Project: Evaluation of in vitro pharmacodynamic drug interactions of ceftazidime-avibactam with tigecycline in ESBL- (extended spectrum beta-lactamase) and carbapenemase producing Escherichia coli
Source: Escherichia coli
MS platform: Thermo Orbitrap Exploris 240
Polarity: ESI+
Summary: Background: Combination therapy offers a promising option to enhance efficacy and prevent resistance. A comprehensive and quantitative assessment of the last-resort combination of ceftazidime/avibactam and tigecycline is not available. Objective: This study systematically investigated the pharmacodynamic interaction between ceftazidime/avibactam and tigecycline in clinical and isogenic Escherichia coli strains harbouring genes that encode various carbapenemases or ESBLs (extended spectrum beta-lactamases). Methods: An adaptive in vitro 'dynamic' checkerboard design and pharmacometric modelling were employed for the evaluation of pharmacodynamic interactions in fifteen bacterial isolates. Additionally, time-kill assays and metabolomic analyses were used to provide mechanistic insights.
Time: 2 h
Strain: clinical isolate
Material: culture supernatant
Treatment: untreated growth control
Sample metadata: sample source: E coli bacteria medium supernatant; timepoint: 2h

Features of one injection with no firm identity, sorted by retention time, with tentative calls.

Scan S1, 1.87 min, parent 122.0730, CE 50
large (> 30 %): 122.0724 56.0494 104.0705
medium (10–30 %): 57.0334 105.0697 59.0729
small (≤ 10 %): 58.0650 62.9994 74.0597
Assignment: Best ion formula, uncertain: C5H13ClN+. The spectrum may be mixed.

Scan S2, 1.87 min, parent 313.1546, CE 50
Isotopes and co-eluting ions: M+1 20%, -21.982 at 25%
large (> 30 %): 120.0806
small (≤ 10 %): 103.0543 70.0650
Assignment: Likely Phe-Phe, NC(Cc1ccccc1)C(=O)NC(Cc1ccccc1)C(=O)O or a close isomer (C18H20N2O3, [M+H]+). Estimated probability 0.82.
Assigned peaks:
  70.0650: C4H8N+
  103.0543: C8H7+
  120.0806: C8H10N+
Ranked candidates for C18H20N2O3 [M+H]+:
  Phe-Phe, NC(Cc1ccccc1)C(=O)NC(Cc1ccccc1)C(=O)O: 82%
  something else: 18%

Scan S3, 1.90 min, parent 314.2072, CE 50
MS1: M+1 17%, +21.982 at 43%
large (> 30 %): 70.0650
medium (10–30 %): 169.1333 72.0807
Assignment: Tentatively Pro-Val-Val, CC(C)C(NC(=O)C(NC(=O)C1CCCN1)C(C)C)C(=O)O or a related isomer (C15H27N3O4, [M+H]+). Estimated probability 0.67.
Assigned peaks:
  70.0650: C4H8N+
  72.0807: C4H10N+
  169.1333: C9H17N2O+
Ranked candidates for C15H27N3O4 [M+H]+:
  Pro-Val-Val, CC(C)C(NC(=O)C(NC(=O)C1CCCN1)C(C)C)C(=O)O: 67%
  something else: 33%

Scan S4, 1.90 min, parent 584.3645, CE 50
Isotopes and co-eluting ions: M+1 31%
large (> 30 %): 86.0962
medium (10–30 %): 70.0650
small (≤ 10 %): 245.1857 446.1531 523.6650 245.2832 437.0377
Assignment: Best ion formula, uncertain: C28H50N5O8+. Estimated probability 0.59.
Assigned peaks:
  70.0650: C4H8N+
  86.0962: C5H12N+
  245.1857: C12H25N2O3+

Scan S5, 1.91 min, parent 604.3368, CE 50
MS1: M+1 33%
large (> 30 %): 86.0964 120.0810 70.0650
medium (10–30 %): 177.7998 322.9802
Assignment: Fragments with one fitting formula: 120.0810 C8H10N+, 86.0964 C5H12N+, 70.0650 C4H8N+. Possible markers: 120.0810 (phenylalanine immonium), 86.0964 (leucine or isoleucine immonium), 70.0650 (proline immonium). Formula candidates: C26H56NO10P2+, score 0.39. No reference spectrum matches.

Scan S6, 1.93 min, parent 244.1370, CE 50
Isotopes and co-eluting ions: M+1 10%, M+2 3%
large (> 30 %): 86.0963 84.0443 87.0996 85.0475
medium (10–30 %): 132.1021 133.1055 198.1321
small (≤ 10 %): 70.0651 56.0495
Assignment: The ion is C11H19N2O4+. The selected precursor is its M+1 isotope peak. Estimated probability 0.97.

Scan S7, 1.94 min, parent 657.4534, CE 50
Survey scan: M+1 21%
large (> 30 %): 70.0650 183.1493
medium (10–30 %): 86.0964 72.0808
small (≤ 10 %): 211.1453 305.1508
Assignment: Fragments with one fitting formula: 86.0964 C5H12N+, 72.0808 C4H10N+, 70.0650 C4H8N+. Possible markers: 86.0964 (leucine or isoleucine immonium), 70.0650 (proline immonium). No confident formula. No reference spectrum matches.

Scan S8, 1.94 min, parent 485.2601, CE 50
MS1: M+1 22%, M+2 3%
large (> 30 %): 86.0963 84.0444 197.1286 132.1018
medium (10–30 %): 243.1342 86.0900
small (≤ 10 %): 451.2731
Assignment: Best ion formula, uncertain: C22H37N4O8+. Estimated probability 0.68.
Assigned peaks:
  84.0444: C4H6NO+
  86.0963: C5H12N+
  132.1018: C6H14NO2+
  197.1286: C10H17N2O2+
  243.1342: C11H19N2O4+

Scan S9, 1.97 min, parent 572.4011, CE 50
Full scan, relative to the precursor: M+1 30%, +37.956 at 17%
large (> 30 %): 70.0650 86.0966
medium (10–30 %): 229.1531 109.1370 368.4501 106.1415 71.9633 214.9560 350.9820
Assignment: Best ion formula, uncertain: C28H54N5O7+. This spectrum alone may not be enough to confirm it. Estimated probability 0.83.
Assigned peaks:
  70.0650: C4H8N+
  86.0966: C5H12N+

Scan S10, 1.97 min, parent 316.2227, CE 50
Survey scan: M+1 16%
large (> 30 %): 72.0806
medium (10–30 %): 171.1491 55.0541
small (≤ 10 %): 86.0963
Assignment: Likely CC(C)C(N)C(=O)NC(C(=O)NC(C(=O)O)C(C)C)C(C)C or a close isomer (C15H29N3O4, [M+H]+). Likely class: Polypeptides. Estimated probability 0.77.
Assigned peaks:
  55.0541: C4H7+
  72.0806: C4H10N+
  86.0963: C5H12N+
  171.1491: C9H19N2O+
Ranked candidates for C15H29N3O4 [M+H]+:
  CC(C)C(N)C(=O)NC(C(=O)NC(C(=O)O)C(C)C)C(C)C: 77%
  something else: 23%

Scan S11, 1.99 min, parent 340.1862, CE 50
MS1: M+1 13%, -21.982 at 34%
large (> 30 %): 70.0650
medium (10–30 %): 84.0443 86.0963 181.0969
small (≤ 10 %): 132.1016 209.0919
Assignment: Tentatively CCC(C)C(NC(=O)C1CCC(=O)N1)C(=O)N1CCCC1C(=O)O or a related isomer (C16H25N3O5, [M+H]+). Estimated probability 0.50.
Assigned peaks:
  70.0650: C4H8N+
  84.0443: C4H6NO+
  86.0963: C5H12N+
  132.1016: C6H14NO2+
  181.0969: C9H13N2O2+
  209.0919: C10H13N2O3+
Ranked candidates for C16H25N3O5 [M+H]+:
  CCC(C)C(NC(=O)C1CCC(=O)N1)C(=O)N1CCCC1C(=O)O: 6%
  CC(C)CC(NC(=O)C1CCCN1C(=O)C1CCC(=O)N1)C(=O)O (in silico): 3%
  CCC(C)C(NC(=O)C1CCCN1C(=O)C1CCC(=O)N1)C(=O)O (in silico): 3%
  something else: 88%

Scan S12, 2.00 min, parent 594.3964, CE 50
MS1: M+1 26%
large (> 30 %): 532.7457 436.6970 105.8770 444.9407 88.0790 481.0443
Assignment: Best ion formula, uncertain: C29H52N7O6+. A better scan would help confirm this. Some main peaks are unassigned, so the spectrum may be mixed.

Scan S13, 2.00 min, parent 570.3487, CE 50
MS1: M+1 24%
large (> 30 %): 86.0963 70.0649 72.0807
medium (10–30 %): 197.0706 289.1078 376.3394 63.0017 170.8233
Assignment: Best ion formula, uncertain: C27H48N5O8+. Estimated probability 0.54.
Assigned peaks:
  70.0649: C4H8N+
  72.0807: C4H10N+
  86.0963: C5H12N+
  197.0706: C12H9N2O+

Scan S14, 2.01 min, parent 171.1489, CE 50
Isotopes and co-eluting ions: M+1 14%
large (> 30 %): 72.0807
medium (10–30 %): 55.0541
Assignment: Likely formula C9H18N2O ([M+H]+, ion C9H19N2O+). Estimated probability 0.74.
Assigned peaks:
  55.0541: C4H7+
  72.0807: C4H10N+ (C5H9NO lost)
Ranked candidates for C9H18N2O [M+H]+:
  CC(C)C(N)C(=O)N1CCCC1: 27%
  something else: 73%

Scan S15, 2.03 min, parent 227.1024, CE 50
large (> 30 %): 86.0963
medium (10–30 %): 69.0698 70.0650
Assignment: Likely formula C10H14N2O4 ([M+H]+, ion C10H15N2O4+). Estimated probability 0.78. The spectrum may be mixed.
Assigned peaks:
  69.0698: C5H9+
  70.0650: C4H8N+
  86.0963: C5H12N+
Ranked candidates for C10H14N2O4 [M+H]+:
  Cyclo(Pro-Glu), O=C(O)CCC1NC(=O)C2CCCN2C1=O: 24%
  Pelopurin B, O=C1N2CCCC2(O)C(=O)N2CCCC12O: 3%
  something else: 73%

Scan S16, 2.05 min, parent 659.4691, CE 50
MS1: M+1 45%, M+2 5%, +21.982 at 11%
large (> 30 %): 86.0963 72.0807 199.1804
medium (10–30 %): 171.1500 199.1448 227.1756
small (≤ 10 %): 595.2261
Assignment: Best ion formula, uncertain: C32H63N6O8+. Estimated probability 0.84.
Assigned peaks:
  72.0807: C4H10N+
  86.0963: C5H12N+
  171.1500: C9H19N2O+
  199.1448: C10H19N2O2+
  199.1804: C11H23N2O+
  227.1756: C12H23N2O2+
Ranked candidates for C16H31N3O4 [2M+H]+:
  Val-Leu-Val, CC(C)CC(NC(=O)C(N)C(C)C)C(=O)NC(C(=O)O)C(C)C: 18%
  Val-Val-Ile, CCC(C)C(NC(=O)C(NC(=O)C(N)C(C)C)C(C)C)C(=O)O: 8%
  Val-Ile-Val, CCC(C)C(NC(=O)C(N)C(C)C)C(=O)NC(C(=O)O)C(C)C: 5%
  Val-Val-Leu, CC(C)CC(NC(=O)C(NC(=O)C(N)C(C)C)C(C)C)C(=O)O: 4%
  something else: 65%
